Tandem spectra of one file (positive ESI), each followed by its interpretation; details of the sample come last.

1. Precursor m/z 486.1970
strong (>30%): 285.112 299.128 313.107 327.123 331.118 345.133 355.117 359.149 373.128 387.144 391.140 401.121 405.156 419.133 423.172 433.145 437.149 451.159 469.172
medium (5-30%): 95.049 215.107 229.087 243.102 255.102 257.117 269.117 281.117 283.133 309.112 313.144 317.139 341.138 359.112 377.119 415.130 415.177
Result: Likely formula C22H28O11 ([M+NH4]+, ion C22H32NO11+). Elutes at 294 s.
Fragment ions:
  469.172 C22H29O11+ (loss of NH3)
  419.133 C21H23O9+ (loss of CH9NO2)
  391.140 C20H23O8+ (loss of C2H9NO3)
  387.144 C21H23O7+ (loss of CH9NO4)
  373.128 C20H21O7+
  359.149 C20H23O6+
  355.117 C20H19O6+
  345.133 C19H21O6+
  341.138 C20H21O5+
  327.123 C19H19O5+
  317.139 C18H21O5+
  313.144 C19H21O4+
  309.112 C19H17O4+
  257.117 C16H17O3+
  255.102 C16H15O3+
  243.102 C15H15O3+
  229.087 C14H13O3+
  215.107 C14H15O2+
  95.049 C6H7O+

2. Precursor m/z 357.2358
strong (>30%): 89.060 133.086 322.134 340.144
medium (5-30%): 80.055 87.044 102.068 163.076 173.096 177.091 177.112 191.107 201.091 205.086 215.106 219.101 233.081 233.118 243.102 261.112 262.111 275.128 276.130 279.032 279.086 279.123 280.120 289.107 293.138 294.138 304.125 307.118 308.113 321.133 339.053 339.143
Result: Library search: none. No formula scored well. Small ions: 133.086 C6H13O3+, 89.060 C4H9O2+, 87.044 C4H7O2+. Possible markers: 133.086 (polyethylene glycol unit), 89.060 (polyethylene glycol unit). Elutes at 283 s.

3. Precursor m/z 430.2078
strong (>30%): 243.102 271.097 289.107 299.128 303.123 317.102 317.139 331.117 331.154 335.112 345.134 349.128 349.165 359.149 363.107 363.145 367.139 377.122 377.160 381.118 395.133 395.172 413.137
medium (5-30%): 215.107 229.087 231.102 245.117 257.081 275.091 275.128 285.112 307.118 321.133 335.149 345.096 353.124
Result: Likely formula C20H28O9 ([M+NH4]+, ion C20H32NO9+). Elutes at 289 s.
Fragment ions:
  377.160 C20H25O7+ (loss of 2 H2O + NH3)
  367.139 C18H23O8+ (loss of C2H9NO)
  363.145 C19H23O7+ (loss of CH9NO2)
  359.149 C20H23O6+ (loss of H9NO3)
  353.124 C17H21O8+ (loss of C3H11NO)
  349.165 C19H25O6+ (loss of CH7NO3)
  349.128 C18H21O7+ (loss of C2H11NO2)
  345.134 C19H21O6+ (loss of CH11NO3)
  335.149 C18H23O6+ (loss of C2H9NO3)
  335.112 C17H19O7+ (loss of C3H13NO2)
  331.154 C19H23O5+ (loss of CH9NO4)
  331.117 C18H19O6+ (loss of C2H13NO3)
  321.133 C17H21O6+
  317.139 C18H21O5+
  317.102 C17H17O6+
  303.123 C17H19O5+
  299.128 C18H19O4+
  285.112 C17H17O4+
  231.102 C14H15O3+
  229.087 C14H13O3+
  215.107 C14H15O2+

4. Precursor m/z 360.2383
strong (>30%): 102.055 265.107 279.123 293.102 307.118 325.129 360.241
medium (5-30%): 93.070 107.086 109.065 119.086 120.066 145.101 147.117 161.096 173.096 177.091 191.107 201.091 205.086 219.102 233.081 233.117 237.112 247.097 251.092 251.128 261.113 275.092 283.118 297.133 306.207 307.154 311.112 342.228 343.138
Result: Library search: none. No formula scored well. Losses from the precursor: H2O to 342.228, 3 H2O to 306.207. Small ions: 147.117 C11H15+, 145.101 C11H13+, 120.066 C4H10NO3+, 119.086 C9H11+, 109.065 C7H9O+, 107.086 C8H11+, 102.055 C4H8NO2+, 93.070 C7H9+. Elutes at 285 s.

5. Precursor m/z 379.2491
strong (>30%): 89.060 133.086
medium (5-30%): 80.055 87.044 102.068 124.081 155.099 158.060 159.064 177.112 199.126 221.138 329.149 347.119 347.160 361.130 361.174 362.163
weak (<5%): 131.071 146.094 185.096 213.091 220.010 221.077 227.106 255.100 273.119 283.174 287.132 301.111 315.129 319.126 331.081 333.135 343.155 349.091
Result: Tentative composition C22H35O5+. Elutes at 287 s.
Fragment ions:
  87.044 C4H7O2+

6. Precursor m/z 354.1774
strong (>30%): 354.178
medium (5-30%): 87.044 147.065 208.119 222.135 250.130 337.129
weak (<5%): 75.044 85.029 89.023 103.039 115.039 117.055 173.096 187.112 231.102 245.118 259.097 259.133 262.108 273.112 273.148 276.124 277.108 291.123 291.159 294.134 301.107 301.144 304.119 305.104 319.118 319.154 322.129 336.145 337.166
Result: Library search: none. No formula scored well. Losses from the precursor: C5H8O4 to 222.135, C6H10O4 to 208.119. Small ions: 147.065 C6H11O4+, 117.055 C5H9O3+, 115.039 C5H7O3+, 103.039 C4H7O3+, 89.023 C3H5O3+, 87.044 C4H7O2+, 85.029 C4H5O2+, 75.044 C3H7O2+. Elutes at 292 s.

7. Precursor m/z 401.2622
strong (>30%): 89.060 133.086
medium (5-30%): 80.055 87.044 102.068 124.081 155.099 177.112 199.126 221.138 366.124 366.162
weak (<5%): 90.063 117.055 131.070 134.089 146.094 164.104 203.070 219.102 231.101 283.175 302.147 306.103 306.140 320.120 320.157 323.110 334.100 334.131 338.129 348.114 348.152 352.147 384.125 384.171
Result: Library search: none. No formula scored well. Small ions: 133.086 C6H13O3+, 89.060 C4H9O2+, 87.044 C4H7O2+. Possible markers: 133.086 (polyethylene glycol unit), 89.060 (polyethylene glycol unit). Elutes at 293 s.

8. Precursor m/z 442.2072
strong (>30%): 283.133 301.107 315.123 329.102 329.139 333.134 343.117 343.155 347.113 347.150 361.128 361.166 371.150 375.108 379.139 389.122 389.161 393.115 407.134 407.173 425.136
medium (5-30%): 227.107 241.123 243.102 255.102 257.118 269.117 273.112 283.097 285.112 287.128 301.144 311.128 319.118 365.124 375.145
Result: Likely formula C21H28O9 ([M+NH4]+, ion C21H32NO9+). Elutes at 285 s.
Fragment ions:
  389.161 C21H25O7+ (loss of 2 H2O + NH3)
  379.139 C19H23O8+ (loss of C2H9NO)
  375.145 C20H23O7+ (loss of CH9NO2)
  371.150 C21H23O6+ (loss of H9NO3)
  365.124 C18H21O8+ (loss of C3H11NO)
  361.166 C20H25O6+ (loss of CH7NO3)
  361.128 C19H21O7+ (loss of C2H11NO2)
  347.150 C19H23O6+ (loss of C2H9NO3)
  347.113 C18H19O7+ (loss of C3H13NO2)
  343.155 C20H23O5+ (loss of CH9NO4)
  343.117 C19H19O6+ (loss of C2H13NO3)
  333.134 C18H21O6+
  329.139 C19H21O5+
  329.102 C18H17O6+
  315.123 C18H19O5+
  311.128 C19H19O4+
  301.144 C18H21O4+
  283.133 C18H19O3+
  243.102 C15H15O3+
  241.123 C16H17O2+
  227.107 C15H15O2+

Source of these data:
Source given for the study: Ocean Environmental Samples
MS platform: Q Exactive
Study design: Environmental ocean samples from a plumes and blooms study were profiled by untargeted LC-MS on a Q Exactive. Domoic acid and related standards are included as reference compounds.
Sample: method: Q Exactive LC-MS
Dataset: 220420 PlumesBlooms EnvMetabOrbi
